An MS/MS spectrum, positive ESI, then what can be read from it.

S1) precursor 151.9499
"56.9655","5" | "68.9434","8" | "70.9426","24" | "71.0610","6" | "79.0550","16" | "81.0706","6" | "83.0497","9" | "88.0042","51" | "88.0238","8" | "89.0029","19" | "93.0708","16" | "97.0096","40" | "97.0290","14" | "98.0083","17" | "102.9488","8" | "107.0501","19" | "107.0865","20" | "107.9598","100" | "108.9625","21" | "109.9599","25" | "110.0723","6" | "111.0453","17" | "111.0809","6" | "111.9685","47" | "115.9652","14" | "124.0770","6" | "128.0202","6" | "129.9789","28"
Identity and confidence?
Reads as inorganic or metal-containing ion. This scan alone may not settle the call. (p = 0.78). Observed at 2.3 min.

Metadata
Acquired on: Q-Exactive
Study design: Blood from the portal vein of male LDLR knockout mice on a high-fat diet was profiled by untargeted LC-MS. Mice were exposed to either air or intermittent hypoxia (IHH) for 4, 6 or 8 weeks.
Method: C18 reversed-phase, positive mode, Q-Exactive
Run type: blank
Study: Mouse Blood Metabolites
